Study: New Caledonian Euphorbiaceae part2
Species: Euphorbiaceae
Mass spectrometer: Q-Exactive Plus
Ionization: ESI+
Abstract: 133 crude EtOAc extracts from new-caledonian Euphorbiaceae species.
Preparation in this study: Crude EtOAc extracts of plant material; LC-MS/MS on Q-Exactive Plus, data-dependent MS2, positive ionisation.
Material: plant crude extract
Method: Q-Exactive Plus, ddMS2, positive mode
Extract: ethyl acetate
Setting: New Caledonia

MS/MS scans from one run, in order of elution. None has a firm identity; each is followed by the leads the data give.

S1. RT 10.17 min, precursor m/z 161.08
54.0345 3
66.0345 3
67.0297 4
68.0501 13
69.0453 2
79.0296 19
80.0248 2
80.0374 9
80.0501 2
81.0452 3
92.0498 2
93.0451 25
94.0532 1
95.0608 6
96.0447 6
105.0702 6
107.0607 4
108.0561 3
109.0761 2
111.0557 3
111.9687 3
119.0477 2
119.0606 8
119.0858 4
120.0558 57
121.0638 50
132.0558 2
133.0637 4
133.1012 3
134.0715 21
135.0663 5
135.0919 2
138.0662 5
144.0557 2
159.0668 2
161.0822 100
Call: Low-mass fragments fit 135.0663 C6H7N4+, 108.0561 C5H6N3+, 107.0607 C6H7N2+, 96.0447 C5H6NO+, 95.0608 C5H7N2+, 93.0451 C5H5N2+, 81.0452 C4H5N2+, 79.0296 C4H3N2+. No confident formula. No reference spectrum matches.

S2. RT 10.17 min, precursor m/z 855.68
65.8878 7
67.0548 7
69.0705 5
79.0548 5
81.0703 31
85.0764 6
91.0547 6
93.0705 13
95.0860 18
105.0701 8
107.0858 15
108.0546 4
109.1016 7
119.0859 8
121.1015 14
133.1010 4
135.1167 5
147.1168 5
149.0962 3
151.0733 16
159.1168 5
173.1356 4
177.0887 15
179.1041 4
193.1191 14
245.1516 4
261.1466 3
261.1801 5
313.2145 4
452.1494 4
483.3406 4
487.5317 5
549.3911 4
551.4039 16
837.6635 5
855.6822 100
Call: Low-mass fragments fit 119.0859 C9H11+, 109.1016 C8H13+, 107.0858 C8H11+, 105.0701 C8H9+, 95.0860 C7H11+, 93.0705 C7H9+, 81.0703 C6H9+, 67.0548 C5H7+. No confident formula. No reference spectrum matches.

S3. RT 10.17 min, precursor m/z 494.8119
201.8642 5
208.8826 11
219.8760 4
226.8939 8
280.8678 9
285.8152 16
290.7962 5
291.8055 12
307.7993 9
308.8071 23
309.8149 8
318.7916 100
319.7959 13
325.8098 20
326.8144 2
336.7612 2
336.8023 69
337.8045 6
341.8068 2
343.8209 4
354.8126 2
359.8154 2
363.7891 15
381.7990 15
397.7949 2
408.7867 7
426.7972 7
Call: Reads as inorganic or metal-containing ion. (p = 0.80)

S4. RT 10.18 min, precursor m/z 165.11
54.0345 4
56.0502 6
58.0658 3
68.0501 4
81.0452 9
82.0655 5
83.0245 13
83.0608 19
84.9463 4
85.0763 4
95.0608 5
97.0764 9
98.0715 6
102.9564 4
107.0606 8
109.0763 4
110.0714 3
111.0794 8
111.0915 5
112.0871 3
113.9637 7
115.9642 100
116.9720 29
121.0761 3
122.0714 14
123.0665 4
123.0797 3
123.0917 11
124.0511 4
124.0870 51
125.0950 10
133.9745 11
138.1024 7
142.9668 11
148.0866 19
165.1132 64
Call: Low-mass fragments fit 111.0915 C6H11N2+, 98.0715 C4H8N3+, 97.0764 C5H9N2+, 83.0608 C4H7N2+, 82.0655 C5H8N+. No confident formula. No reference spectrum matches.

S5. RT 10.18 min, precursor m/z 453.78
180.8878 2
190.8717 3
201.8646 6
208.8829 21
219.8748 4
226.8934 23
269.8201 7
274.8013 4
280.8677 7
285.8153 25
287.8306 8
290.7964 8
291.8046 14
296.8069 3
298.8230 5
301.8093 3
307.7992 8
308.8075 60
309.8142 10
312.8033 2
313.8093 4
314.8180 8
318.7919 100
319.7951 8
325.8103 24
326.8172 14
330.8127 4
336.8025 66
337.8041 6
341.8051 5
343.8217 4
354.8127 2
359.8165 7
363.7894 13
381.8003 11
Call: Reads as inorganic or metal-containing ion. (p = 0.80)

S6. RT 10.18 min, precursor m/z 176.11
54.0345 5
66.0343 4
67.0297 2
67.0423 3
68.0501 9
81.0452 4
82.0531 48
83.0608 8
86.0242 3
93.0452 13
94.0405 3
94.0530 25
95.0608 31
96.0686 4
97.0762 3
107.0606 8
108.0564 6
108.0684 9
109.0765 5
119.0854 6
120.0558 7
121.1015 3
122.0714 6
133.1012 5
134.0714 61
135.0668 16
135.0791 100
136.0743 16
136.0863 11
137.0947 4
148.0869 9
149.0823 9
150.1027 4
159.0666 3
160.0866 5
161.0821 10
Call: No confident formula. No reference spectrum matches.

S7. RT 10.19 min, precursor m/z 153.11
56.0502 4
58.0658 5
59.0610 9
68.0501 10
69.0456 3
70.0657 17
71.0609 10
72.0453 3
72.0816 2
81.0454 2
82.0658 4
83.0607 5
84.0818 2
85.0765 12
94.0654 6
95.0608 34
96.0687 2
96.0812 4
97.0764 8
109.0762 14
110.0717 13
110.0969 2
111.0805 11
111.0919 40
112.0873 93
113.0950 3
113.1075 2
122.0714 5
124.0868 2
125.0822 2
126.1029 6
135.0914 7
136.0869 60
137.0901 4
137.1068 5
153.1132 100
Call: Low-mass fragments fit 85.0765 C4H9N2+, 71.0609 C3H7N2+, 70.0657 C4H8N+. Commonly read as 70.0657 (proline immonium), though other structures fit. No confident formula. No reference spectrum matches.

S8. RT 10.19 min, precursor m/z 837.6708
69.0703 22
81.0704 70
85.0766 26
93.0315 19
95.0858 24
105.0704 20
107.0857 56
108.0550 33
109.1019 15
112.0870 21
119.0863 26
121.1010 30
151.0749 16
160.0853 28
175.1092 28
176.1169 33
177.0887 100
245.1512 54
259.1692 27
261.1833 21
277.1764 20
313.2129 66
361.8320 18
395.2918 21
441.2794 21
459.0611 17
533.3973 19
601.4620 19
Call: Low-mass fragments fit 112.0870 C5H10N3+, 107.0857 C8H11+, 105.0704 C8H9+, 95.0858 C7H11+, 85.0766 C4H9N2+, 81.0704 C6H9+, 69.0703 C5H9+. No confident formula. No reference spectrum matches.

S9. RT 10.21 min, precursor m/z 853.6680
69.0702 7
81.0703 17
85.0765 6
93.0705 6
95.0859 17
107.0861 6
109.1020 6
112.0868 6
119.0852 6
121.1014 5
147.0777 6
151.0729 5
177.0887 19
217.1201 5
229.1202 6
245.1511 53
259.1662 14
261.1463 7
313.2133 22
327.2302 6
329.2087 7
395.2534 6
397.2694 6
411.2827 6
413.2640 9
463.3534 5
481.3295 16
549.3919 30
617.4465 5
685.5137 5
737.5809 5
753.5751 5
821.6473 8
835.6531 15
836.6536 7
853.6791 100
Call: Low-mass fragments fit 112.0868 C5H10N3+, 107.0861 C8H11+, 95.0859 C7H11+, 93.0705 C7H9+, 85.0765 C4H9N2+, 81.0703 C6H9+, 69.0702 C5H9+. No confident formula. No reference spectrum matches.

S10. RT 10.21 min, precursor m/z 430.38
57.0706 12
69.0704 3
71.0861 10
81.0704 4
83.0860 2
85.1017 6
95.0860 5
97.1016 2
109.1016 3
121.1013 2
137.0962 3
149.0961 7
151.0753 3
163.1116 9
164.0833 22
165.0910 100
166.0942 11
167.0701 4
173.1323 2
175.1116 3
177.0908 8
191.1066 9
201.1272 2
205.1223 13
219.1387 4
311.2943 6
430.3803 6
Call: Low-mass fragments fit 163.1116 C11H15O+, 149.0961 C10H13O+, 85.1017 C6H13+, 71.0861 C5H11+. No confident formula. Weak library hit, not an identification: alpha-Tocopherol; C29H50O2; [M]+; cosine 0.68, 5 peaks.

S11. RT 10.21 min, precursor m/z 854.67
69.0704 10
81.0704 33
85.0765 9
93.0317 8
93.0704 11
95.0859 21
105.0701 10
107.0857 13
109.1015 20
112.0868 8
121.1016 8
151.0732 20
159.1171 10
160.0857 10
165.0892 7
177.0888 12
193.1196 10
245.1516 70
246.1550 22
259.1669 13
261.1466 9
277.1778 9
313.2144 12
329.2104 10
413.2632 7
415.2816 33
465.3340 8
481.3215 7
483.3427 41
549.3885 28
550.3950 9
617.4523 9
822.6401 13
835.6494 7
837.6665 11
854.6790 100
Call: Low-mass fragments fit 159.1171 C12H15+, 109.1015 C8H13+, 107.0857 C8H11+, 105.0701 C8H9+, 95.0859 C7H11+, 93.0704 C7H9+, 81.0704 C6H9+, 69.0704 C5H9+. No confident formula. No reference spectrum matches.

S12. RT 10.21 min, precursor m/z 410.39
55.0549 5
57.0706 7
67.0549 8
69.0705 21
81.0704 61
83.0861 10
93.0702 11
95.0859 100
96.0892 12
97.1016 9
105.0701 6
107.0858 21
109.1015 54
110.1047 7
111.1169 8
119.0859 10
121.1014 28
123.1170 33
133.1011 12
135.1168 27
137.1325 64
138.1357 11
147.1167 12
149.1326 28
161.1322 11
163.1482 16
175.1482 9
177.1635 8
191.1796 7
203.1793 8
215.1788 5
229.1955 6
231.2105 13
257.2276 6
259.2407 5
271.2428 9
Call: Low-mass fragments fit 149.1326 C11H17+, 137.1325 C10H17+, 135.1168 C10H15+, 123.1170 C9H15+, 109.1015 C8H13+, 107.0858 C8H11+, 95.0859 C7H11+, 81.0704 C6H9+. No confident formula. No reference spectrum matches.

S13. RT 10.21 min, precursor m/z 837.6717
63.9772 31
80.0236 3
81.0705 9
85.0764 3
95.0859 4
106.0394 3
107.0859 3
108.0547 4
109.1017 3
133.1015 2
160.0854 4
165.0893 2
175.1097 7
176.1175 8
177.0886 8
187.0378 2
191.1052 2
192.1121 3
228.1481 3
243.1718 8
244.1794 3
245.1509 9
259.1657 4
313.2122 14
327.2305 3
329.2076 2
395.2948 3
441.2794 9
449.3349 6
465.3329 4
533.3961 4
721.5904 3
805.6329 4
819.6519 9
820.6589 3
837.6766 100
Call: Low-mass fragments fit 109.1017 C8H13+, 107.0859 C8H11+, 95.0859 C7H11+, 85.0764 C4H9N2+, 81.0705 C6H9+. No confident formula. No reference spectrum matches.

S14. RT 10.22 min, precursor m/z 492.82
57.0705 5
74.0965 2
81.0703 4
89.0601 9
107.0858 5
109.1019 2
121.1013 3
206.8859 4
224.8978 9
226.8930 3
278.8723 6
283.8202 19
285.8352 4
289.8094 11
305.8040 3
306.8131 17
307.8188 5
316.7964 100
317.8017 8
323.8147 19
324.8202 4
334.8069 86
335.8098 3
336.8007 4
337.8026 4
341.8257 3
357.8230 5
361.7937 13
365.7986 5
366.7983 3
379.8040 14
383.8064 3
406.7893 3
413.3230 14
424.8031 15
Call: Reads as inorganic or metal-containing ion. (p = 0.80)

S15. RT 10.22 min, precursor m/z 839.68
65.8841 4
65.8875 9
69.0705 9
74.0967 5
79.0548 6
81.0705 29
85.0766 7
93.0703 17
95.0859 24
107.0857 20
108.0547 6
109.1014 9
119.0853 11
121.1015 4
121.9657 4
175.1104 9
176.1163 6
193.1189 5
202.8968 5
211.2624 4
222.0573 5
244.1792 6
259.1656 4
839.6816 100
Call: Low-mass fragments fit 119.0853 C9H11+, 109.1014 C8H13+, 107.0857 C8H11+, 95.0859 C7H11+, 93.0703 C7H9+, 85.0766 C4H9N2+, 81.0705 C6H9+, 69.0705 C5H9+. No confident formula. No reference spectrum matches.
